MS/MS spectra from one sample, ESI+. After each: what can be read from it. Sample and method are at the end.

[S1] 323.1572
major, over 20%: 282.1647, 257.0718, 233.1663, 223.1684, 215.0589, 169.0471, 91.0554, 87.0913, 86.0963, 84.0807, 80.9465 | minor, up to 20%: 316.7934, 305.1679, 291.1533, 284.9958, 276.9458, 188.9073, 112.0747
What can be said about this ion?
Ion formula probably C20H23N2S+. Retention 13.9 min.

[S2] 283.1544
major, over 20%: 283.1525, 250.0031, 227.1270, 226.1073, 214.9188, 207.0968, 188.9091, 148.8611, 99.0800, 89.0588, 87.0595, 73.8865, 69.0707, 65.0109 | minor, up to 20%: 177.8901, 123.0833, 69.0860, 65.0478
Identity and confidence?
Ion formula probably C15H23O5+. This spectrum alone may not be enough to confirm it. Some main peaks are unassigned, so the spectrum may be mixed. Retention 13.9 min.

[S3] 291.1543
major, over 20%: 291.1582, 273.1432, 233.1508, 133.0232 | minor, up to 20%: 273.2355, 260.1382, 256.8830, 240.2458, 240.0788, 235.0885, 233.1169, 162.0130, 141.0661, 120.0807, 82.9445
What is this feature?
Losses from the precursor: H2O to 273.1432. No confident formula. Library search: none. Retention 14.2 min.

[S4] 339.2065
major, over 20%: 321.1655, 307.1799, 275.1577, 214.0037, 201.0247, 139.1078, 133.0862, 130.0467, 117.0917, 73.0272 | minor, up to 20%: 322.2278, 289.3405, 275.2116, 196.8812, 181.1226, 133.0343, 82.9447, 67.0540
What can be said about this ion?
Losses from the precursor: CH4O to 307.1799. No confident formula. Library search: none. Retention 14.5 min.

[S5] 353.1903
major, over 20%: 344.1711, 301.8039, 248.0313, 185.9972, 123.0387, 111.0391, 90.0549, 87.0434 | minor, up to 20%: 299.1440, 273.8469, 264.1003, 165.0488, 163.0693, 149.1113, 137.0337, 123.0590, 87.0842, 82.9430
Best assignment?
No confident formula. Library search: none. Retention 14.6 min.

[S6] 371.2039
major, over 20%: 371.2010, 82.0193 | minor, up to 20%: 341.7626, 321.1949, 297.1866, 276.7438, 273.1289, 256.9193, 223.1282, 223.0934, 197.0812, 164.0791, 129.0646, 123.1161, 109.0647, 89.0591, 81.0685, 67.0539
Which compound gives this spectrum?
No confident formula. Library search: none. Retention 14.6 min.

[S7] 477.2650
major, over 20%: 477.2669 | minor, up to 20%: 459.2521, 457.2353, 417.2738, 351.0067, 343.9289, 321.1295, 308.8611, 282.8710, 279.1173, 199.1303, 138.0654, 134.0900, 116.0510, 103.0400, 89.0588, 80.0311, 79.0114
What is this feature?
No confident formula. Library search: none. Retention 15.2 min.

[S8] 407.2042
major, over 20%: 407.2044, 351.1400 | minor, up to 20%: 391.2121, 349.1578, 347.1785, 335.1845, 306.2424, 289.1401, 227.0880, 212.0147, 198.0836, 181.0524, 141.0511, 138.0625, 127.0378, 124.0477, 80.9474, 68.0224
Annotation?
Ion formula probably C20H32NaO7+. Retention 15.4 min.

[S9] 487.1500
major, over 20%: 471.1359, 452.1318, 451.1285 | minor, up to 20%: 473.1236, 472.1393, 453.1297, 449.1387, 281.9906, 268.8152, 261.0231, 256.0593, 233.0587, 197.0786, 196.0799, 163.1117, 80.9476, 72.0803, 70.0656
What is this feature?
Losses from the precursor: 2 H2O to 451.1285. No confident formula. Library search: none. Retention 15.7 min.

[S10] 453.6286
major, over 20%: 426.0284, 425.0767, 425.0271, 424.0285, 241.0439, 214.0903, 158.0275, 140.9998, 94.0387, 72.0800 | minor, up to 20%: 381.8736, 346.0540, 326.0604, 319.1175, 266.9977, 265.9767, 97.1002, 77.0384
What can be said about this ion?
No confident formula. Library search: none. Retention 15.8 min.

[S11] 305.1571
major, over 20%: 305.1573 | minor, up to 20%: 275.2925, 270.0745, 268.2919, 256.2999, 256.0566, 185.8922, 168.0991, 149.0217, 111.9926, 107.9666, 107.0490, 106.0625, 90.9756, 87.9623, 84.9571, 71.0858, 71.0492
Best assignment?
No confident formula. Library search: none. Retention 16.0 min.

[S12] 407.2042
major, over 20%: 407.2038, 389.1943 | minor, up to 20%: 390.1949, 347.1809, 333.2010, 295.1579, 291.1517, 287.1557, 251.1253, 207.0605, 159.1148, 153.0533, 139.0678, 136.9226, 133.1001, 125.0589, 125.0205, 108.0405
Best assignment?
Ion formula probably C20H32NaO7+. Retention 16.7 min.

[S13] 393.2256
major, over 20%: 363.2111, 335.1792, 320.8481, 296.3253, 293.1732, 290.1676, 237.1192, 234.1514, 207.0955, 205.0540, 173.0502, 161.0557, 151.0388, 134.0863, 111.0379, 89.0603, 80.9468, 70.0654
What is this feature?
No confident formula. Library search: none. Retention 16.9 min.

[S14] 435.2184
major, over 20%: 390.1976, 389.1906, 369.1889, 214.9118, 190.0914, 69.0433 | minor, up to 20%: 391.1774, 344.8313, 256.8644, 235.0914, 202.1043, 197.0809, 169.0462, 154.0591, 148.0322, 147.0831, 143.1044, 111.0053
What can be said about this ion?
Losses from the precursor: CH3NO to 390.1976. No confident formula. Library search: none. Retention 16.9 min.

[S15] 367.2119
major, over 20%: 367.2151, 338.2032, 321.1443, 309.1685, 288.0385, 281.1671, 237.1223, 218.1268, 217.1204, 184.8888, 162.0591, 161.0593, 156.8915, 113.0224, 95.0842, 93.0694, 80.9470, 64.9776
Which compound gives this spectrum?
No confident formula. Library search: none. Retention 17.3 min.

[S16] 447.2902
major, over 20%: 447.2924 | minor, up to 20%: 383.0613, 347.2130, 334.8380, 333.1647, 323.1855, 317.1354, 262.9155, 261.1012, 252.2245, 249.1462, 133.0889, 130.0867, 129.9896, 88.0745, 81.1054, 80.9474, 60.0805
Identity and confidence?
No confident formula. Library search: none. Retention 17.4 min.

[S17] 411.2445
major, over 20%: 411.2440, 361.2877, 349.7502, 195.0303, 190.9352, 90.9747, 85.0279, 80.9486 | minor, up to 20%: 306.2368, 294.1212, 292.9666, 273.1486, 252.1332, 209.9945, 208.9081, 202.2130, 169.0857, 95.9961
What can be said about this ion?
No confident formula. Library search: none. Retention 17.4 min.

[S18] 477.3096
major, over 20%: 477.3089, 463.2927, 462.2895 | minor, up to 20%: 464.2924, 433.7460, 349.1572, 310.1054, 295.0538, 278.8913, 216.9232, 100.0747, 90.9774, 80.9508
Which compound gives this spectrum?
Candidate ion formulas, none certain: C30H41N2O3+ (score 0.11, explains 42%). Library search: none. Retention 17.6 min.

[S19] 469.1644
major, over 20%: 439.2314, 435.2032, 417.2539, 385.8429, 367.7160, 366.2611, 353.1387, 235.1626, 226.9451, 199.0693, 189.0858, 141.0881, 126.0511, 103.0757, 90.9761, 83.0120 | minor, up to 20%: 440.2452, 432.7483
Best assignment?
No confident formula. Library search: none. Retention 17.7 min.

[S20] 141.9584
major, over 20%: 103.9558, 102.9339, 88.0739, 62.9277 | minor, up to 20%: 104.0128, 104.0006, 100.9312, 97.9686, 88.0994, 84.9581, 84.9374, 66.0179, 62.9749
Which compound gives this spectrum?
Reads as inorganic or metal-containing ion. Retention 17.7 min.

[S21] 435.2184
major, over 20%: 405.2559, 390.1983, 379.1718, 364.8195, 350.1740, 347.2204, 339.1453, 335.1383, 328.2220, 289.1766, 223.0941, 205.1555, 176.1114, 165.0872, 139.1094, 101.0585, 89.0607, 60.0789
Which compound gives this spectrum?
Losses from the precursor: CH3NO to 390.1983. No confident formula. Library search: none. Retention 17.7 min.

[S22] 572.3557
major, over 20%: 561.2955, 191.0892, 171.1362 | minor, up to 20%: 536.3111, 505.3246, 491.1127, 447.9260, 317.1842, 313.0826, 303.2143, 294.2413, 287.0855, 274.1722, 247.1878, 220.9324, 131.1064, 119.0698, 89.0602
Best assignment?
Candidate ion formulas, none certain: C28H50N3O9+ (score 0.08, explains 73%). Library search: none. Retention 18.2 min.

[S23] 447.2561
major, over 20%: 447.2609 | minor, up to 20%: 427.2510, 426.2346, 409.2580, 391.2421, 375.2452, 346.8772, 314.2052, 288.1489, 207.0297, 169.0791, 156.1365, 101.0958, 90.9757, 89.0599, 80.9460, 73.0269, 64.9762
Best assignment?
Losses from the precursor: HF to 427.2510. No confident formula. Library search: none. Retention 18.6 min.

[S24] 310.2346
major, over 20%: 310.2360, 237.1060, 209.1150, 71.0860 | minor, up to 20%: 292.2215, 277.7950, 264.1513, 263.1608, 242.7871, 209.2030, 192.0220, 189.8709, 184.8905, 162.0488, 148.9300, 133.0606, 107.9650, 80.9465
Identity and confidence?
Composition C16H33NNaO3+; not identified further. This ion alone may not settle the call. Retention 18.6 min.

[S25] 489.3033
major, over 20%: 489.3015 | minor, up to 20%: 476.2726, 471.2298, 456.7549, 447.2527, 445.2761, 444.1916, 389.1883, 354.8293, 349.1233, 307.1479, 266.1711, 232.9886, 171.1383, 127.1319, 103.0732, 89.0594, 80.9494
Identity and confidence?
No confident formula. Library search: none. Retention 18.7 min.

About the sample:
Species: Homo sapiens
Instrument: 6540 Q-TOF LC/MS
Treatment: IL-12/IL-18 cytokines
Time: 16 h
Material: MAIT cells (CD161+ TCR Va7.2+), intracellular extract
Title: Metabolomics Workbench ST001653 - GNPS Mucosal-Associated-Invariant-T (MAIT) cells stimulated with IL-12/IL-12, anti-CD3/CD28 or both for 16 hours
